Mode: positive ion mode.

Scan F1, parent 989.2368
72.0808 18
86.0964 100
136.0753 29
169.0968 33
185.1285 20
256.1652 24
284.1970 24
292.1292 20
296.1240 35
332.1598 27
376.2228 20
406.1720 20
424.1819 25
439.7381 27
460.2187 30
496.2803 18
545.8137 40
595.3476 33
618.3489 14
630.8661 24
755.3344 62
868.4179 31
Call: Fragments with one fitting formula: 169.0968 C8H13N2O2+, 136.0753 C8H10NO+, 86.0964 C5H12N+, 72.0808 C4H10N+. No formula scored well. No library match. RT = 1063 s

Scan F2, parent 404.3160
81.0700 2
103.0537 4
120.0806 100 C8H10N+
166.0861 79 C9H12NO2+
404.3144 13 C25H42NO3+ (precursor)
Call: [M+H]+ of C25H41NO3; probably Phe-C16:0, CCCCCCCCCCCCCCCC(=O)NC(Cc1ccccc1)C(=O)O or a near isomer. Class: Carboxylic acids and derivatives. RT = 993 s.
Ranked candidates for C25H41NO3 [M+H]+: Phe-C16:0, CCCCCCCCCCCCCCCC(=O)NC(Cc1ccccc1)C(=O)O: 0.83; something else: 0.17

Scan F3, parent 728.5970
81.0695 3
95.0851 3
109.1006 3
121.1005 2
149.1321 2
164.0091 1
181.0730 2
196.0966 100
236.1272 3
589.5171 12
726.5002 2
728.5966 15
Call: Ranked ion formulas (unconfirmed): C42H83NO6P+ (91% of fragment height). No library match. RT = 1409 s

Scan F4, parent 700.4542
81.0702 10 C6H9+
95.0858 20 C7H11+
97.1012 9 C7H13+
109.1014 12 C8H13+
123.1172 9 C9H15+
135.1170 5 C10H15+
165.1277 17 C11H17O+
240.2325 14 C15H30NO+
271.2273 14 C16H31O3+
289.2167 93 C19H29O2+
345.2425 33 C22H33O3+
559.4361 83 C35H59O5+
700.4540 100 C37H67NO9P+ (precursor)
Call: Probably PE 32:4;O, C37H66NO9P, as [M+H]+. RT = 955 s

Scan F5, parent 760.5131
81.0696 6 C6H9+
95.0859 9 C7H11+
109.1010 7 C8H13+
124.9993 4
165.1274 12 C11H17O+
184.0734 100 C5H15NO4P+
261.2207 12 C18H29O+
289.2160 43 C19H29O2+
307.2269 33 C19H31O3+
345.2440 11 C25H31N+•
601.4828 10 C38H65O5+
619.4946 13
742.4999 27 C40H73NO9P+ (H2O lost)
760.5117 39 C40H75NO10P+ (precursor)
Call: Ion formula probably C40H75NO10P+. Class: Glycerophospholipids. RT = 1055 s

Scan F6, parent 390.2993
81.0703 2
103.0543 4 C8H7+
120.0808 92 C8H10N+
166.0863 72 C9H12NO2+
390.2981 100 C24H40NO3+ (precursor)
Call: [M+H]+ of C24H39NO3; probably Phe-C15:0, CCCCCCCCCCCCCCC(=O)NC(Cc1ccccc1)C(=O)O or a near isomer. RT = 949 s.
Ranked candidates for C24H39NO3 [M+H]+: Phe-C15:0, CCCCCCCCCCCCCCC(=O)NC(Cc1ccccc1)C(=O)O: 0.86; something else: 0.14

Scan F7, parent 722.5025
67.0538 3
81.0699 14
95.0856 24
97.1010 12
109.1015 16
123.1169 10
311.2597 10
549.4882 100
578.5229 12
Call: Fragments with one fitting formula: 123.1169 C9H15+, 109.1015 C8H13+, 97.1010 C7H13+, 95.0856 C7H11+, 81.0699 C6H9+. No formula scored well. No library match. RT = 1171 s

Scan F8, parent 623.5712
125.9915 2
289.9430 2
311.2193 7
312.2896 100 C19H38NO2+
331.9537 4
393.9704 5
455.9868 4
540.0057 8
622.0278 70
Call: Ion formula probably C38H75N2O4+. RT = 862 s

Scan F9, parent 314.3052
67.0544 2 C5H7+
81.0697 5 C6H9+
95.0858 11 C7H11+
109.1010 5 C8H13+
123.1171 2 C9H15+
297.2801 12
314.3055 100 C19H40NO2+ (precursor)
Call: Composition C19H40NO2+; not identified further. Class: Organonitrogen compounds. RT = 921 s

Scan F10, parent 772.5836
86.0963 6 C5H12N+
120.0803 5 C8H10N+
132.1024 5 C6H14NO2+
166.0863 10 C9H12NO2+
184.0733 100 C5H15NO4P+
289.2174 6
370.3309 4 C22H44NO3+
404.3159 12 C25H42NO3+
599.4661 7
772.5841 19 C43H83NO8P+ (precursor)
Call: Ion formula probably C43H83NO8P+. Class: Glycerophospholipids. RT = 995 s

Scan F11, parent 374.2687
93.0690 4 C7H9+
120.0802 100 C8H10N+
166.0859 82 C9H12NO2+
374.2663 11 C23H36NO3+ (precursor)
Call: Composition C23H36NO3+; not identified further. Class: Carboxylic acids and derivatives. RT = 858 s.
Ranked candidates for C23H37NO4 [M+H-H2O]+: 3-hydroxytetradecanoyl phenylalanine, CCCCCCCCCCCC(O)CC(=O)NC(Cc1ccccc1)C(=O)O: 0.30; something else: 0.70

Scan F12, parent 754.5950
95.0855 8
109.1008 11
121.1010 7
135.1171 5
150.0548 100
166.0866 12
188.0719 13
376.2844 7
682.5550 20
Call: Fragments with one fitting formula: 121.1010 C9H13+, 109.1008 C8H13+, 95.0855 C7H11+. No formula scored well. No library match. RT = 920 s

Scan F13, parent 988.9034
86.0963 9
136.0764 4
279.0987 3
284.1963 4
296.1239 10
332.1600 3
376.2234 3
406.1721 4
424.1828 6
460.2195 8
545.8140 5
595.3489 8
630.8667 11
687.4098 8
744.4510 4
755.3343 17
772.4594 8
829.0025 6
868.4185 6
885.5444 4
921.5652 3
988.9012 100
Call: Fragments with one fitting formula: 86.0963 C5H12N+. No formula scored well. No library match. RT = 1076 s

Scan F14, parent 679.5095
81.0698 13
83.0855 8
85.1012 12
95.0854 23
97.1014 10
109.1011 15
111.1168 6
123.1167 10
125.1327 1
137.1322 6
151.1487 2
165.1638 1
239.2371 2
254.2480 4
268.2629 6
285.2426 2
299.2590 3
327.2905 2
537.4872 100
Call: Composition C36H73NO8P+; not identified further. What was isolated is the M+1 isotope of that ion. RT = 1193 s

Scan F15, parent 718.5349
71.0854 3
81.0698 12 C6H9+
95.0853 22 C7H11+
97.1012 12 C7H13+
109.1009 13 C8H13+
121.1010 8 C9H13+
136.0757 100 C8H10NO+
149.1317 5 C11H17+
163.1476 3
221.1552 8
265.2524 7 C18H33O+
308.2959 4
360.2899 68 C23H38NO2+
575.5035 38 C37H67O4+
577.5176 45 C37H69O4+
716.5214 15
718.5363 19 C39H77NO8P+ (precursor)
Call: A weak lead: PE 34:1, C39H76NO8P, [M+H]+. RT = 969 s

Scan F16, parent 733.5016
69.0696 5 C5H9+
81.0701 15 C6H9+
95.0854 21 C7H11+
109.1015 10 C8H13+
121.1015 17 C9H13+
135.1165 16 C10H15+
149.1322 6 C11H17+
184.0735 9
237.2211 7 C16H29O+
311.2572 8 C19H35O3+
561.4869 100 C36H65O4+
Call: Ion formula probably C39H74O10P+. RT = 1138 s

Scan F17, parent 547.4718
81.0700 28 C6H9+
83.0857 20 C6H11+
95.0855 32 C7H11+
109.1015 15 C8H13+
121.1015 23 C9H13+
135.1169 18 C10H15+
149.1333 5
547.4723 100 C35H63O4+ (precursor)
Call: Composition C35H63O4+; not identified further. This scan alone may not settle the call. RT = 1101 s

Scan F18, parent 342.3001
81.0693 4
86.0964 87 C5H12N+
95.0857 6 C7H11+
109.1005 3
132.1019 100 C6H14NO2+
342.3011 10 C20H40NO3+ (precursor)
Call: C20H40NO3+; most likely C20H39NO3 as [M+H]+. No structure assigned. RT = 906 s.
Ranked candidates for C20H39NO3 [M+H]+: Leu-C14:0, CCCCCCCCCCCCCC(=O)NC(CC(C)C)C(=O)O: 0.20; something else: 0.80

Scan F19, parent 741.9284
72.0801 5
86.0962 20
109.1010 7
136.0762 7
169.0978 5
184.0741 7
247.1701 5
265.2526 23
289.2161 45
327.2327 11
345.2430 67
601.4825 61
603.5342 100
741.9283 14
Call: Fragments with one fitting formula: 109.1010 C8H13+, 86.0962 C5H12N+. No formula scored well. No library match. RT = 1075 s

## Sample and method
Organism: Alteromonas
Mass spectrometer: impact II
Run details: strain: Cnat-2-8; extract: Lyophilized; medium: agar
Title: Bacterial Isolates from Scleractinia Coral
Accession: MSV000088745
